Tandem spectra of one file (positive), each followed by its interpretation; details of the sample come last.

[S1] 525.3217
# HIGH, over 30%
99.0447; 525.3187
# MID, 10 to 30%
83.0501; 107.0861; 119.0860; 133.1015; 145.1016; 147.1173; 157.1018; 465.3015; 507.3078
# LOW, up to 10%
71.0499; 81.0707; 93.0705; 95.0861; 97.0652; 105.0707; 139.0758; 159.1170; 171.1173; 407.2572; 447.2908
Mass differences fit C2H4O2 to 465.3015. Ranked ion formulas (unconfirmed): C32H45O6+ (91% of fragment height). Under C32H45O6+: fragments: 465.3015 C30H41O4+, 447.2908 C30H39O3+, 171.1173 C13H15+, 159.1170 C12H15+, 157.1018 C12H13+, 147.1173 C11H15+, 145.1016 C11H13+, 139.0758 C8H11O2+, 119.0860 C9H11+, 107.0861 C8H11+, 105.0707 C8H9+, 99.0447 C5H7O2+, 97.0652 C6H9O+, 95.0861 C7H11+, 93.0705 C7H9+, 83.0501 C5H7O+, 81.0707 C6H9+, 71.0499 C4H7O+. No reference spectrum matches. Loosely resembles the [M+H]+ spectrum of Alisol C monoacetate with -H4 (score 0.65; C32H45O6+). Elutes at 213 s.

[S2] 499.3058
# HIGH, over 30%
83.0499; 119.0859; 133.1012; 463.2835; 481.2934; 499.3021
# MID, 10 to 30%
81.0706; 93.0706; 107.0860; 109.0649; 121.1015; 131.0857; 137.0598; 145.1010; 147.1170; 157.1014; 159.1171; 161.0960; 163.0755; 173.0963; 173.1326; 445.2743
Mass differences fit 3 H2O to 445.2743. Small ions: 173.1326 C13H17+, 159.1171 C12H15+, 157.1014 C12H13+, 147.1170 C11H15+, 145.1010 C11H13+, 131.0857 C10H11+, 121.1015 C9H13+, 119.0859 C9H11+, 109.0649 C7H9O+, 107.0860 C8H11+, 93.0706 C7H9+, 83.0499 C5H7O+, 81.0706 C6H9+. No formula scored well. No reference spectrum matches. Elutes at 216 s.

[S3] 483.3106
# HIGH, over 30%
83.0500 [C5H7O+]; 97.0657 [C6H9O+]; 465.2979; 483.3100 [C30H43O5+ (precursor)]
# MID, 10 to 30%
95.0862 [C7H11+]; 99.0446 [C5H7O2+]; 105.0701 [C8H9+]; 107.0860 [C8H11+]; 109.1019 [C8H13+]; 119.0858 [C9H11+]; 121.1016 [C9H13+]; 131.0859 [C10H11+]; 133.1014; 139.0755 [C8H11O2+]; 145.1015 [C11H13+]; 147.1171 [C11H15+]; 161.0961 [C11H13O+]; 173.0963 [C12H13O+]; 183.1166 [C14H15+]; 243.1387 [C16H19O2+]; 395.2586 [C26H35O3+ (loss of C4H8O2)]; 447.2900 [C30H39O3+ (loss of 2 H2O)]
Composition C30H43O5+; not identified further. Estimated probability 0.99. Elutes at 216 s.

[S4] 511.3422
# HIGH, over 30%
511.3409 [C30H48NaO5+ (precursor)]
# MID, 10 to 30%
83.0498 [C5H7O+]; 97.0652 [C6H9O+]; 139.0753 [C8H11O2+]; 493.3333
# LOW, up to 10%
81.0706 [C6H9+]; 95.0862 [C7H11+]; 105.0704 [C8H9+]; 107.0859 [C8H11+]; 119.0858 [C9H11+]; 131.0858 [C10H11+]; 133.1013; 135.0807 [C9H11O+]; 145.1015 [C11H13+]; 161.0965 [C11H13O+]; 171.1174 [C13H15+]; 173.0966 [C12H13O+]; 243.1391 [C16H19O2+]; 405.2417; 423.2531 [C25H36NaO4+ (loss of C5H12O)]; 447.2940; 465.3009 [C28H42NaO4+ (loss of C2H6O)]
Ion formula probably C30H48NaO5+. Another ion of the same compound would help confirm this. Estimated probability 0.90. Elutes at 216 s.

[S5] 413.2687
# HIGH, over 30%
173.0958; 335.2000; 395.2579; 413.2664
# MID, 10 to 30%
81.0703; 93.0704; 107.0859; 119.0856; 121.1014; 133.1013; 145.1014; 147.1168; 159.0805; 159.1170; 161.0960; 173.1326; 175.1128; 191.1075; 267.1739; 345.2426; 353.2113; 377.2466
Mass differences fit H2O to 395.2579. Small ions: 173.1326 C13H17+, 159.1170 C12H15+, 147.1168 C11H15+, 145.1014 C11H13+, 121.1014 C9H13+, 119.0856 C9H11+, 107.0859 C8H11+, 93.0704 C7H9+, 81.0703 C6H9+. No formula scored well. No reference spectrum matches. Elutes at 217 s.

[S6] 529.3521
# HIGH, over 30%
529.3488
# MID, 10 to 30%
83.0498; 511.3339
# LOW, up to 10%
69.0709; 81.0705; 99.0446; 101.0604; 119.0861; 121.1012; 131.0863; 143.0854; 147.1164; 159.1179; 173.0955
Small ions: 159.1179 C12H15+, 143.0854 C11H11+, 131.0863 C10H11+, 121.1012 C9H13+, 119.0861 C9H11+, 101.0604 C5H9O2+, 99.0446 C5H7O2+, 83.0498 C5H7O+, 81.0705 C6H9+. No formula scored well. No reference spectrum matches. Elutes at 221 s.

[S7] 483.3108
# HIGH, over 30%
83.0499 [C5H7O+]; 97.0654 [C6H9O+]; 139.0750 [C8H11O2+]; 465.2985; 483.3101 [C30H43O5+ (precursor)]
# MID, 10 to 30%
69.0706 [C5H9+]; 93.0704 [C7H9+]; 95.0861 [C7H11+]; 99.0446 [C5H7O2+]; 105.0703 [C8H9+]; 107.0860 [C8H11+]; 119.0860 [C9H11+]; 121.1015 [C9H13+]; 131.0855 [C10H11+]; 133.1013; 145.1013 [C11H13+]; 147.1168 [C11H15+]; 157.1016 [C12H13+]; 171.1171 [C13H15+]; 173.1325 [C13H17+]; 197.1329 [C15H17+]; 447.2885
Composition C30H43O5+; not identified further. Estimated probability 0.99. Elutes at 221 s.

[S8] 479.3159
# HIGH, over 30%
97.1017 [C7H13+]; 123.0806 [C8H11O+]; 157.1217; 479.3152 [C31H43O4+ (precursor)]
# MID, 10 to 30%
55.0552 [C4H7+]; 83.0861 [C6H11+]; 97.0652 [C6H9O+]; 107.0859 [C8H11+]; 115.0754 [C6H11O2+]; 121.1013 [C9H13+]; 125.0969 [C8H13O+]; 131.0855 [C10H11+]; 157.1013 [C12H13+]; 159.0802 [C11H11O+]; 165.0909 [C10H13O2+]; 183.1170 [C14H15+]; 185.1326 [C14H17+]; 225.1638 [C17H21+]; 323.2002 [C22H27O2+ (loss of C9H16O2)]; 337.2159 [C23H29O2+ (loss of C8H14O2)]; 405.2431 [C27H33O3+ (loss of C4H10O)]; 447.2880
Ion formula probably C31H43O4+. Another ion of the same compound would help confirm this. Estimated probability 0.76. Elutes at 221 s.

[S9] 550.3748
# HIGH, over 30%
423.2527; 439.2843 [C28H39O4+ (loss of C3H13NO3)]; 457.2953 [C28H41O5+ (loss of C3H11NO2)]; 497.3271 [C31H45O5+ (loss of 2 H2O + NH3)]
# MID, 10 to 30%
95.0863 [C7H11+]; 97.0658 [C6H9O+]; 99.0446 [C5H7O2+]; 107.0863 [C8H11+]; 119.0860 [C9H11+]; 133.1015; 145.1015 [C11H13+]; 157.1017 [C12H13+]; 159.0809 [C11H11O+]; 159.1174 [C12H15+]; 161.0967 [C11H13O+]; 173.0967 [C12H13O+]; 187.1119 [C13H15O+]; 405.2421; 479.3138
# LOW, up to 10%
69.0708 [C5H9+]; 175.1124 [C12H15O+]; 267.1759 [C19H23O+]
Ion formula probably C31H52NO7+. Estimated probability 0.59. Elutes at 225 s.

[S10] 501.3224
# HIGH, over 30%
107.0867 [C8H11+]; 483.3097; 501.3230 [C30H45O6+ (precursor)]
# MID, 10 to 30%
93.0706 [C7H9+]; 119.0861 [C9H11+]; 121.1019 [C9H13+]; 133.1018; 159.1178 [C12H15+]; 161.0966 [C11H13O+]; 173.0966 [C12H13O+]; 179.1067 [C11H15O2+]; 191.1070 [C12H15O2+]; 327.2320 [C22H31O2+ (loss of C8H14O4)]; 393.2440; 465.3022 [C30H41O4+ (loss of 2 H2O)]
# LOW, up to 10%
81.0710 [C6H9+]; 83.0500 [C5H7O+]; 95.0865 [C7H11+]; 131.0863 [C10H11+]; 143.0861 [C11H11+]; 157.1017 [C12H13+]; 173.1333 [C13H17+]
Composition C30H45O6+; not identified further. Estimated probability 1.00. Elutes at 226 s.

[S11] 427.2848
# HIGH, over 30%
173.0957 [C12H13O+]; 335.1996; 353.2105; 395.2574; 409.2729; 427.2836 [C27H39O4+ (precursor)]
# MID, 10 to 30%
81.0339 [C5H5O+]; 81.0704 [C6H9+]; 95.0496 [C6H7O+]; 107.0860 [C8H11+]; 119.0857 [C9H11+]; 133.1011; 145.1009 [C11H13+]; 161.0964 [C11H13O+]; 173.1326 [C13H17+]; 175.1115 [C12H15O+]; 185.0960 [C13H13O+]; 191.1067 [C12H15O2+]; 247.1682; 253.1580; 267.1744 [C19H23O+ (loss of C8H16O3)]; 293.1897 [C21H25O+ (loss of C6H14O3)]
Ion formula probably C27H39O4+. Estimated probability 0.78. Elutes at 229 s.

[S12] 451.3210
# HIGH, over 30%
451.3218 [C30H43O3+ (precursor)]
# MID, 10 to 30%
95.0862 [C7H11+]; 105.0705 [C8H9+]; 107.0861 [C8H11+]; 109.1017 [C8H13+]; 119.0859 [C9H11+]; 121.1014 [C9H13+]; 123.0807 [C8H11O+]; 133.1012; 145.1009 [C11H13+]; 147.1169 [C11H15+]; 159.1172 [C12H15+]; 309.2218 [C22H29O+ (loss of C8H14O2)]; 311.2361; 379.2626; 433.3092
# LOW, up to 10%
131.0857 [C10H11+]; 143.0857 [C11H11+]; 157.1015 [C12H13+]; 171.1161; 185.1321 [C14H17+]; 243.1748 [C17H23O+]
Composition C30H43O3+; not identified further. Estimated probability 1.00. Elutes at 230 s.

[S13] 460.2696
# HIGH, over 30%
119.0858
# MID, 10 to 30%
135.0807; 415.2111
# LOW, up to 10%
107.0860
Ranked ion formulas (unconfirmed): C26H38NO6+ (73% of fragment height). Under C26H38NO6+: assigned ions: 415.2111 C24H31O6+, 135.0807 C9H11O+, 119.0858 C9H11+, 107.0860 C8H11+. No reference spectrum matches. Elutes at 231 s.

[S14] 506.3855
# HIGH, over 30%
107.0859 [C8H11+]; 109.1018 [C8H13+]; 399.2918; 453.3375 [C30H45O3+ (loss of 2 H2O + NH3)]; 471.3472 [C30H47O4+ (loss of H2O + NH3)]; 489.3589 [C30H49O5+ (loss of NH3)]
# MID, 10 to 30%
71.0500 [C4H7O+]; 81.0706 [C6H9+]; 95.0861 [C7H11+]; 119.0860 [C9H11+]; 121.1015 [C9H13+]; 133.1016; 135.1174 [C10H15+]; 159.1170 [C12H15+]; 161.1330 [C12H17+]; 173.1329 [C13H17+]; 185.1331 [C14H17+]; 187.1492 [C14H19+]; 199.1485 [C15H19+]; 313.2530 [C22H33O+ (loss of C8H19NO4)]; 381.2783; 413.3052 [C27H41O3+ (loss of C3H11NO2)]
Ion formula probably C30H52NO5+. Estimated probability 0.83. Elutes at 233 s.

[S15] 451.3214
# HIGH, over 30%
451.3203 [C30H43O3+ (precursor)]
# MID, 10 to 30%
93.0704 [C7H9+]; 95.0860 [C7H11+]; 107.0860 [C8H11+]; 119.0858 [C9H11+]; 133.1012; 145.1010 [C11H13+]; 147.1172 [C11H15+]; 157.1014 [C12H13+]; 173.1328 [C13H17+]; 201.1275 [C14H17O+]; 243.1745 [C17H23O+]; 309.2207; 311.2378 [C22H31O+ (loss of C8H12O2)]; 379.2623; 433.3093
# LOW, up to 10%
121.1014 [C9H13+]; 123.0807 [C8H11O+]; 159.1172 [C12H15+]; 335.2355; 337.2523 [C24H33O+ (loss of C6H10O2)]; 349.2529 [C25H33O+ (loss of C5H10O2)]
Composition C30H43O3+; not identified further. Estimated probability 1.00. Elutes at 235 s.

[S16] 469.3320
# HIGH, over 30%
311.2381 [C22H31O+ (loss of C8H14O3)]; 397.2732; 451.3196; 469.3327 [C30H45O4+ (precursor)]
# MID, 10 to 30%
95.0861 [C7H11+]; 107.0861 [C8H11+]; 109.1017 [C8H13+]; 119.0859 [C9H11+]; 121.1014 [C9H13+]; 133.1015; 145.1014 [C11H13+]; 147.1171 [C11H15+]; 157.1015 [C12H13+]; 159.1170 [C12H15+]; 161.1329 [C12H17+]; 171.1173 [C13H15+]; 173.1328 [C13H17+]; 379.2626
# LOW, up to 10%
93.0708 [C7H9+]; 131.0857 [C10H11+]; 203.1443 [C14H19O+]; 293.2270 [C22H29+ (loss of C8H16O4)]
Composition C30H45O4+; not identified further. Estimated probability 1.00. Elutes at 237 s.

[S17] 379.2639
# HIGH, over 30%
379.2639 [C26H35O2+ (precursor)]
# MID, 10 to 30%
81.0343 [C5H5O+]; 107.0861 [C8H11+]; 135.1171 [C10H15+]; 163.1482 [C12H19+]; 225.1269; 361.2530 [C26H33O+ (loss of H2O)]
# LOW, up to 10%
81.0707 [C6H9+]; 93.0704 [C7H9+]; 109.1019 [C8H13+]; 119.0858 [C9H11+]; 121.1019 [C9H13+]; 131.0857 [C10H11+]; 143.0857 [C11H11+]; 145.1012 [C11H13+]; 157.1016 [C12H13+]; 199.1119 [C14H15O+ (loss of C12H20O)]; 223.1105; 227.1423; 279.2115 [C21H27+ (loss of C5H8O2)]; 293.1896 [C21H25O+ (loss of C5H10O)]; 297.2231 [C21H29O+ (loss of C5H6O)]
Composition C26H35O2+; not identified further. Another ion of the same compound would help confirm this. Estimated probability 0.92. Elutes at 240 s.

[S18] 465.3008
# HIGH, over 30%
447.2886; 465.3003 [C30H41O4+ (precursor)]
# MID, 10 to 30%
83.0498 [C5H7O+]; 97.0652 [C6H9O+]; 107.0858 [C8H11+]; 119.0857 [C9H11+]; 123.0805 [C8H11O+]; 131.0858 [C10H11+]; 139.0752 [C8H11O2+]; 145.1012 [C11H13+]; 157.1011 [C12H13+]; 159.0805 [C11H11O+]; 159.1171 [C12H15+]; 165.0911 [C10H13O2+]; 171.1172 [C13H15+]; 185.1328 [C14H17+]; 243.1382 [C16H19O2+]
# LOW, up to 10%
109.0652 [C7H9O+]; 173.0966 [C12H13O+]; 173.1326 [C13H17+]; 199.1476; 231.1389 [C15H19O2+]
Composition C30H41O4+; not identified further. Estimated probability 0.93. Elutes at 243 s.

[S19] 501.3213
# HIGH, over 30%
81.0708 [C6H9+]; 83.0498 [C5H7O+]; 93.0704 [C7H9+]; 107.0859 [C8H11+]; 119.0859 [C9H11+]; 133.1015; 145.1013 [C11H13+]; 157.1013 [C12H13+]; 159.1172 [C12H15+]; 161.0965 [C11H13O+]; 171.1169 [C13H15+]; 465.3001 [C30H41O4+ (loss of 2 H2O)]; 483.3095; 501.3211 [C30H45O6+ (precursor)]
# MID, 10 to 30%
95.0861 [C7H11+]; 99.0447 [C5H7O2+]; 105.0704 [C8H9+]; 131.0857 [C10H11+]; 143.0858 [C11H11+]; 173.1328 [C13H17+]; 185.1328 [C14H17+]; 393.2420
Composition C30H45O6+; not identified further. Estimated probability 1.00. Elutes at 246 s.

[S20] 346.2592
# HIGH, over 30%
55.0552 [C4H7+]; 67.0551 [C5H7+]; 69.0343 [C4H5O+]; 81.0342 [C5H5O+]; 81.0706 [C6H9+]; 83.0863 [C6H11+]
# MID, 10 to 30%
69.0708 [C5H9+]; 85.0656 [C5H9O+]; 95.0495 [C6H7O+]; 97.1017 [C7H13+]; 107.0861 [C8H11+]; 113.0600 [C6H9O2+]; 125.0964 [C8H13O+]; 193.1225; 211.1327; 311.2210
# LOW, up to 10%
79.0548 [C6H7+]; 91.0549 [C7H7+]; 111.0808 [C7H11O+]; 151.1116 [C10H15O+ (loss of C8H21NO4)]; 163.1479 [C12H19+ (loss of C6H17NO5)]; 199.1693 [C12H23O2+ (loss of C6H13NO3)]
Likely formula C18H32O5 ([M+NH4]+, ion C18H36NO5+). Estimated probability 0.85. Elutes at 246 s.

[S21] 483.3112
# HIGH, over 30%
465.2988; 483.3100 [C30H43O5+ (precursor)]
# MID, 10 to 30%
83.0499 [C5H7O+]; 95.0860 [C7H11+]; 97.0655 [C6H9O+]; 105.0704 [C8H9+]; 107.0861 [C8H11+]; 119.0855 [C9H11+]; 131.0857 [C10H11+]; 133.1013; 143.0860 [C11H11+]; 145.1018 [C11H13+]; 157.1014 [C12H13+]; 159.1171 [C12H15+]; 171.1168 [C13H15+]; 173.1328 [C13H17+]; 447.2881
# LOW, up to 10%
81.0704 [C6H9+]; 161.0964 [C11H13O+]; 185.1329 [C14H17+]; 197.1333 [C15H17+]; 209.1327 [C16H17+]
Composition C30H43O5+; not identified further. Estimated probability 0.99. Elutes at 247 s.

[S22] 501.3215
# HIGH, over 30%
119.0859 [C9H11+]; 133.1014; 483.3093; 501.3197 [C30H45O6+ (precursor)]
# MID, 10 to 30%
93.0705 [C7H9+]; 95.0860 [C7H11+]; 105.0705 [C8H9+]; 107.0863 [C8H11+]; 109.1016 [C8H13+]; 121.1014 [C9H13+]; 131.0853 [C10H11+]; 145.1016 [C11H13+]; 147.1169 [C11H15+]; 157.1011 [C12H13+]; 159.1171 [C12H15+]; 161.0960 [C11H13O+]; 171.1168 [C13H15+]; 173.1331 [C13H17+]; 191.1071 [C12H15O2+]; 393.2401; 411.2509; 465.2986
Composition C30H45O6+; not identified further. Estimated probability 1.00. Elutes at 249 s.

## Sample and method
Sample origin: Aglaia simplicifolia
Mass spectrometer: Q Exactive
Material: leaves
Method: Q Exactive, reverse phase C18, ESI positive
Extract: ethyl acetate (100%)
Study: sdiv ecometabolomics toydataset
